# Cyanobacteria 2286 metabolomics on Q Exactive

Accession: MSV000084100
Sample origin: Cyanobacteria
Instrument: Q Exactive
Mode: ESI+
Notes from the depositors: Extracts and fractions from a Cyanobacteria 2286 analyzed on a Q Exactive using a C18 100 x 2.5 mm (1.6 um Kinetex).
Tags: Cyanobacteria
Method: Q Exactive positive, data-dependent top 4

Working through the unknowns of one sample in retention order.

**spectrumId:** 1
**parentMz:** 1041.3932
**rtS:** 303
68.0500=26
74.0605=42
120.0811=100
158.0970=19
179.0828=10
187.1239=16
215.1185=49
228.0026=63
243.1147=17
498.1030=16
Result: Small ions: 158.0970 C11H12N+, 120.0811 C8H10N+, 74.0605 C3H8NO+, 68.0500 C4H6N+. Formula: undetermined. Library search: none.

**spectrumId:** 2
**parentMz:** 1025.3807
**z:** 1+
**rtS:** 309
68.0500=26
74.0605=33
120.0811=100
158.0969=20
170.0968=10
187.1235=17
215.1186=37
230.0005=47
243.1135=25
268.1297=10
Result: Small ions: 170.0968 C12H12N+, 158.0969 C11H12N+, 120.0811 C8H10N+, 74.0605 C3H8NO+, 68.0500 C4H6N+. Formula: undetermined. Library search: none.

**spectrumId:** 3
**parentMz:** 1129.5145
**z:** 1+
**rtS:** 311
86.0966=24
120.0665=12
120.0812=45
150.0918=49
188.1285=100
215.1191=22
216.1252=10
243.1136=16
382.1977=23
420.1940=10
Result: Small ions: 120.0812 C8H10N+, 120.0665 C4H10NO3+, 86.0966 C5H12N+. Formula: undetermined. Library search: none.

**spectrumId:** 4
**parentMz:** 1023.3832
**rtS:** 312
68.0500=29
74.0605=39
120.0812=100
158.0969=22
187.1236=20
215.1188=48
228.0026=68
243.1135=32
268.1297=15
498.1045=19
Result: Small ions: 158.0969 C11H12N+, 120.0812 C8H10N+, 74.0605 C3H8NO+, 68.0500 C4H6N+. Formula: undetermined. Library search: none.

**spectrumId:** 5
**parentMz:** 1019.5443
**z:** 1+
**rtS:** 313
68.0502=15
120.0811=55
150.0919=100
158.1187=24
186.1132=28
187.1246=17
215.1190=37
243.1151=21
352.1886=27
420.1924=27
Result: Small ions: 158.1187 C8H16NO2+, 150.0919 C9H12NO+, 120.0811 C8H10N+, 68.0502 C4H6N+. Formula: undetermined. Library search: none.

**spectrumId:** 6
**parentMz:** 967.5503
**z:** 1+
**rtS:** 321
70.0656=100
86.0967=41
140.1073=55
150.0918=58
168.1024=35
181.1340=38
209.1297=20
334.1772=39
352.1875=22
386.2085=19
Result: Small ions: 150.0918 C9H12NO+, 86.0967 C5H12N+, 70.0656 C4H8N+. Formula: undetermined. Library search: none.

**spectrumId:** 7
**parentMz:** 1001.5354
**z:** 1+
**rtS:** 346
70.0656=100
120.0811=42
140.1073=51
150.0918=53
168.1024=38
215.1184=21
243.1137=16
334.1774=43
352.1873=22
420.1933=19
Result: Small ions: 120.0811 C8H10N+, 70.0656 C4H8N+. Formula: undetermined. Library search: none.

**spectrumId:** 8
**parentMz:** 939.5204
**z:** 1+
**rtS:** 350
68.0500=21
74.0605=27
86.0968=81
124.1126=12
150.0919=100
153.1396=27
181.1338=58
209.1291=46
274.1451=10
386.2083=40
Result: Small ions: 153.1396 C9H17N2+, 150.0919 C9H12NO+, 124.1126 C8H14N+, 86.0968 C5H12N+, 74.0605 C3H8NO+, 68.0500 C4H6N+. Formula: undetermined. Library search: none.

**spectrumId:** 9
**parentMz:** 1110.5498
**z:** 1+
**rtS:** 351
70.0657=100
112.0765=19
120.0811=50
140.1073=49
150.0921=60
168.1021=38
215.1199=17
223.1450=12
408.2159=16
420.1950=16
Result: Small ions: 150.0921 C9H12NO+, 120.0811 C8H10N+, 112.0765 C6H10NO+, 70.0657 C4H8N+. Formula: undetermined. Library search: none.

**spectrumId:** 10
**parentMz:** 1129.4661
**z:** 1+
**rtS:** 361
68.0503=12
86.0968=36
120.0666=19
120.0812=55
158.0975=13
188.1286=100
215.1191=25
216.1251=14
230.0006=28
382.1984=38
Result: Small ions: 158.0975 C11H12N+, 120.0812 C8H10N+, 120.0666 C4H10NO3+, 86.0968 C5H12N+, 68.0503 C4H6N+. Formula: undetermined. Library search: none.

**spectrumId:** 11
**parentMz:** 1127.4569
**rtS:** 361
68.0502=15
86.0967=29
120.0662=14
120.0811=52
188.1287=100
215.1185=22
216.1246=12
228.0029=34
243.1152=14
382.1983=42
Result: Small ions: 120.0811 C8H10N+, 120.0662 C4H10NO3+, 86.0967 C5H12N+, 68.0502 C4H6N+. Formula: undetermined. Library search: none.

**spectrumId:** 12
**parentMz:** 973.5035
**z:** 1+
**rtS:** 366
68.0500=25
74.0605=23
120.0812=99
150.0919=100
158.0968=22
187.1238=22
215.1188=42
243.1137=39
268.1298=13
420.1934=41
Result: Small ions: 158.0968 C11H12N+, 150.0919 C9H12NO+, 120.0812 C8H10N+, 74.0605 C3H8NO+, 68.0500 C4H6N+. Formula: undetermined. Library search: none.

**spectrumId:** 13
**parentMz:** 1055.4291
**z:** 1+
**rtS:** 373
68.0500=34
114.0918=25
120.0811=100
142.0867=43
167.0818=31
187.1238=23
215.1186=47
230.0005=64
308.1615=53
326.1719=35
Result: Small ions: 120.0811 C8H10N+, 68.0500 C4H6N+. Formula: undetermined. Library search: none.

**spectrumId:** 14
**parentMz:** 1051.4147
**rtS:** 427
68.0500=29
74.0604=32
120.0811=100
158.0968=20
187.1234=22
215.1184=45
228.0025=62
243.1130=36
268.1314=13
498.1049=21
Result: Small ions: 158.0968 C11H12N+, 120.0811 C8H10N+, 74.0604 C3H8NO+, 68.0500 C4H6N+. Formula: undetermined. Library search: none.

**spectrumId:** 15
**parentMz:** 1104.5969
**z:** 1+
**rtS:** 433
70.0656=100 <C4H8N+>
86.0966=32 <C5H12N+>
140.1072=40 <C8H14NO+>
150.0916=40 <C9H12NO+>
153.1396=12 <C9H17N2+>
168.1025=36 <C9H14NO2+>
181.1340=22 <C10H17N2O+>
209.1300=12 <C11H17N2O2+>
386.2084=15
436.2485=11
Result: Ion formula probably C56H82N9O14+.

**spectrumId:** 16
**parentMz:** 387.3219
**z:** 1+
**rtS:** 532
70.0656=54 <C4H8N+>
115.0870=100 <C5H11N2O+>
116.0713=11 <C5H10NO2+>
152.8149=7
202.9391=6
323.1562=14
351.3040=11
369.3155=20
387.3259=10 <precursor>
Result: [M+H]+ of C21H42N2O4; a weak lead is 3-hydroxyhexadecanoyl ornithine, CCCCCCCCCCCCCC(O)CC(=O)NC(CCCN)C(=O)O or something close to it. Likely class: Carboxylic acids and derivatives.
Structure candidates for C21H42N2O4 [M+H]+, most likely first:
  3-hydroxyhexadecanoyl ornithine, CCCCCCCCCCCCCC(O)CC(=O)NC(CCCN)C(=O)O (0.56)
  not listed (0.44)

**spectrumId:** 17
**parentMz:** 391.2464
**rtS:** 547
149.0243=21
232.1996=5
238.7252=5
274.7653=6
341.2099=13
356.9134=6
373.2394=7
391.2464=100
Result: Candidate ion formulas, none certain: C23H35O5+ (score 0.67, explains 53%). If right, neutral C23H34O5, [M+H]+. Under C23H35O5+: fragment formulas: 373.2394 C23H33O4+, 341.2099 C22H29O3+, 149.0243 C8H5O3+. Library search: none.

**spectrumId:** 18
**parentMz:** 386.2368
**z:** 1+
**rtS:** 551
67.0546=18 <C5H7+>
81.0702=17 <C6H9+>
93.0703=9 <C7H9+>
95.0857=16 <C7H11+>
107.0860=9 <C8H11+>
109.1018=9 <C8H13+>
121.1021=10 <C9H13+>
126.0222=100 <C2H8NO3S+>
261.2218=27 <C18H29O+>
386.2381=25 <precursor>
Result: A weak lead: FA 18:3 amide of taurine, C20H35NO4S, [M+H]+.

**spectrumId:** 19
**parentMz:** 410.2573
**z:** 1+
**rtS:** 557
55.0549=2
56.0501=13 <C3H6N+>
58.0657=10 <C3H8N+>
60.0451=2
69.0704=1
126.0223=1
138.0223=58 <C3H8NO3S+>
156.0329=100 <C3H10NO4S+>
392.2478=9 <C19H38NO5S+ loss of H2O>
410.2576=4 <precursor>
Result: C19H40NO6S+; most likely C19H39NO6S as [M+H]+. No structure assigned.

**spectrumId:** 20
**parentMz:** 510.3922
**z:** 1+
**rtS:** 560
57.0706=2
58.0660=1
60.0813=8 <C3H10N+>
71.0737=2
86.0967=19 <C5H12N+>
104.1073=100 <C5H14NO+>
125.0001=9 <C2H6O4P+>
184.0740=15 <C5H15NO4P+>
384.2316=1
510.3939=16 <precursor>
Result: C26H57NO6P+; most likely C26H56NO6P as [M+H]+. No structure assigned. Likely class: Glycerophospholipids.

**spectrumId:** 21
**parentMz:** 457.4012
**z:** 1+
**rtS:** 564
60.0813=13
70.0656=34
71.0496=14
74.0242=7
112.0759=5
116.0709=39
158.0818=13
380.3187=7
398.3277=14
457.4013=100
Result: Losses from the precursor: C3H9N to 398.3277. Candidate ion formulas, none certain: C26H53N2O4+ (score 0.56, explains 100%). If right, neutral C26H52N2O4, [M+H]+. Under C26H53N2O4+: main product ions: 398.3277 C23H44NO4+, 380.3187 C23H42NO3+, 158.0818 C7H12NO3+, 116.0709 C5H10NO2+, 112.0759 C6H10NO+, 74.0242 C2H4NO2+, 71.0496 C4H7O+, 70.0656 C4H8N+, 60.0813 C3H10N+. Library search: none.

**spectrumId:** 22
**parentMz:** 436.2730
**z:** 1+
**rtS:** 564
55.0549=3
56.0501=10 <C3H6N+>
58.0658=11 <C3H8N+>
67.0548=2
81.0703=4
95.0863=4 <C7H11+>
138.0223=54 <C3H8NO3S+>
156.0329=100 <C3H10NO4S+>
418.2654=4 <C21H40NO5S+ loss of H2O>
436.2775=8 <precursor>
Result: Ion formula probably C21H42NO6S+.

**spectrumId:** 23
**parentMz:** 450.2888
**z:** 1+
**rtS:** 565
57.0705=46 <C4H9+>
71.0862=27 <C5H11+>
81.0704=18 <C6H9+>
83.0858=23 <C6H11+>
85.1018=14 <C6H13+>
88.0396=86 <C3H6NO2+>
95.0857=22 <C7H11+>
239.2381=44 <C16H31O+>
280.2643=20 <C18H34NO+>
326.2705=100 <C19H36NO3+>
Result: C22H44NO6S+; most likely C22H43NO6S as [M+H]+. No structure assigned. Likely class: Carboxylic acids and derivatives.

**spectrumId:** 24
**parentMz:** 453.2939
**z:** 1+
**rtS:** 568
128.0325=12 <C3H7NNaO3+>
226.8182=3
317.1366=3
366.2636=11
371.1650=14
373.3076=8 <C20H41N2O4+ loss of C2HNaO2>
435.2841=4 <C22H40N2NaO5+ loss of H2O>
453.2950=100 <precursor>
Result: C22H42N2NaO6+; most likely C22H42N2O6 as [M+Na]+. No structure assigned. Likely class: Carboxylic acids and derivatives. A better scan would help confirm this.
Structure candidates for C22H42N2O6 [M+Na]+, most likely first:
  N-3-hydroxy-13-methyl-hexadecanoyl glycyl-serine, CC(C)CCCCCCCCCCCC(O)CC(=O)NCC(=O)NC(CO)C(=O)O (0.30)
  CCCCCCCCCCCCCCC(O)CC(=O)NCC(=O)NC(CO)C(=O)O (in silico) (0.04)
  not listed (0.66)

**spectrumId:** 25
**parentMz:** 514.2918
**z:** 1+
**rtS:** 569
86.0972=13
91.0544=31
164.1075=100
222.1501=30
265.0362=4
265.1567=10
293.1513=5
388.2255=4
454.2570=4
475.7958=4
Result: Small ions: 91.0544 C7H7+, 86.0972 C5H12N+. Candidate ion formulas, none certain: C26H45NO7P+ (score 0.35, explains 75%); C28H40N3O6+ (score 0.14, explains 79%). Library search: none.

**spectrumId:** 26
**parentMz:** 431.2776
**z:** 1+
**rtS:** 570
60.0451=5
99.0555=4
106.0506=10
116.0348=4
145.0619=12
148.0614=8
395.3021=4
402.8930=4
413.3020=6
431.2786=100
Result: Losses from the precursor: HCl to 395.3021. Small ions: 116.0348 C4H6NO3+, 106.0506 C3H8NO3+, 99.0555 C4H7N2O+, 60.0451 C2H6NO+. Formula: undetermined. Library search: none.

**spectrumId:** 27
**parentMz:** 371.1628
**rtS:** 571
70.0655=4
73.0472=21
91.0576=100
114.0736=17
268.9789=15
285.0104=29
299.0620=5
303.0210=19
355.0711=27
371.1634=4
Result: Likely siloxane background ion.

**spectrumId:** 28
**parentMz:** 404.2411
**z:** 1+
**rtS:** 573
62.9639=3
69.0706=5 <C5H9+>
136.0629=17
195.1744=19 <C13H23O+>
244.8458=5
248.2883=4
314.2101=5 <C18H29NNaO2+ loss of C3H6O3>
332.2222=22
404.2427=100 <precursor>
Result: C21H35NNaO5+; most likely C21H35NO5 as [M+Na]+. No structure assigned. Likely class: Carboxylic acids and derivatives. This ion alone may not settle the call.

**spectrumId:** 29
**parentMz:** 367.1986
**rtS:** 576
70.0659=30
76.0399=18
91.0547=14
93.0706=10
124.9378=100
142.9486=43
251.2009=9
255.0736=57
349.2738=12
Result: Small ions: 93.0706 C7H9+, 91.0547 C7H7+, 76.0399 C2H6NO2+, 70.0659 C4H8N+. Formula: undetermined. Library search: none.

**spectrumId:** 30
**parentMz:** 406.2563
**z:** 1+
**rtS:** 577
57.0705=1
70.0656=27 <C4H8N+>
71.0860=1
85.1016=1
138.0529=2 <C5H9NNaO2+>
288.2289=1
316.2254=5 <C18H31NNaO2+ loss of C3H6O3>
334.2362=16 <C18H33NNaO3+ loss of C3H4O2>
406.2576=100 <precursor>
Result: C21H37NNaO5+; most likely C21H37NO5 as [M+Na]+. No structure assigned. Likely class: Carboxylic acids and derivatives. This ion alone may not settle the call.

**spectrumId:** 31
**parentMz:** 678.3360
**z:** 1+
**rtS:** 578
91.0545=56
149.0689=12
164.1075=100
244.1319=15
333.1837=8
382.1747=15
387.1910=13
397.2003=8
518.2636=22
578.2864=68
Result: Small ions: 91.0545 C7H7+. Formula: undetermined. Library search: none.

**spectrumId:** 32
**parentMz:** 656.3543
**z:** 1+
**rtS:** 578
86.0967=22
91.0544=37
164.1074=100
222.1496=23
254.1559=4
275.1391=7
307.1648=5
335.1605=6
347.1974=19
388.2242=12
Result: Small ions: 91.0544 C7H7+, 86.0967 C5H12N+. Formula: undetermined. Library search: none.

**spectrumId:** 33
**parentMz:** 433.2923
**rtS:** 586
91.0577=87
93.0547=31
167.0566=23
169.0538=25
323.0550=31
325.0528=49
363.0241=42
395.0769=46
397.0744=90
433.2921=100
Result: Small ions: 93.0547 C3H9O3+. Formula: undetermined. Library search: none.

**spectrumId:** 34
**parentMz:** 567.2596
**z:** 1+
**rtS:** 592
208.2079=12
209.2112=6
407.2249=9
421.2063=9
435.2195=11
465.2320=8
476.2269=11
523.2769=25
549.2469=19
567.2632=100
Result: Losses from the precursor: C5H8O4 to 435.2195. Formula: undetermined. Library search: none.
